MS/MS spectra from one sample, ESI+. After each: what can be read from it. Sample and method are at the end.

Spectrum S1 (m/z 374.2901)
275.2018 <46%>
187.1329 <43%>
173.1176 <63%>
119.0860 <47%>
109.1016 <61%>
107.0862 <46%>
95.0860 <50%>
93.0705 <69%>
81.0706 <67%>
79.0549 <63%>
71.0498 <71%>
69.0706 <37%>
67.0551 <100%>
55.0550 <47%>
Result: Fragments: 173.1176 C9H17O3+, 93.0705 C7H9+, 81.0706 C6H9+, 79.0549 C6H7+, 71.0498 C4H7O+, 67.0551 C5H7+. C20H40NO5+; most likely C20H36O5 as [M+NH4]+. No structure assigned. Estimated probability 0.82. CE 27.5.

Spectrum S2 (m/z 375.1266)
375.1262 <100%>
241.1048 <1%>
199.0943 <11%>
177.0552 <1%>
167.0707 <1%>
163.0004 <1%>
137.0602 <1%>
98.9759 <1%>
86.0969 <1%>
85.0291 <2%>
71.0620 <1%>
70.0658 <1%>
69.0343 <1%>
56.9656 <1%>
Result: Losses from the precursor: C6H8O6 to 199.0943. By mass alone: 167.0707 C9H11O3+, 137.0602 C8H9O2+, 86.0969 C5H12N+. No formula scored well. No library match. CE 27.5.

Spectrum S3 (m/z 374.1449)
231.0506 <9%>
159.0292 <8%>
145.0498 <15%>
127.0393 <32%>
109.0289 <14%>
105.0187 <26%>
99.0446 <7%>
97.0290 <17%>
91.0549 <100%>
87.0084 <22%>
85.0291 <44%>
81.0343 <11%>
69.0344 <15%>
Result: Assigned ions: 127.0393 C6H7O3+, 105.0187 C3H5O4+, 91.0549 C7H7+, 85.0291 C4H5O2+. Tentatively O=C(O)CC(=O)OCC1OC(OCc2ccccc2)C(O)C(O)C1O or a related isomer (C16H20O9, [M+NH4]+). Likely class: Organooxygen compounds. Estimated probability 0.56. CE 27.5.
Candidates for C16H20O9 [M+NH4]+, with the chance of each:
- 56% O=C(O)CC(=O)OCC1OC(OCc2ccccc2)C(O)C(O)C1O
- 44% not listed

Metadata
Study organism: Rhynchosia volubilis
Mass spectrometer: Q Exactive
Dataset: Reference metabolome of Rhynchosia volubilis, several tissues, redundant spectra removed
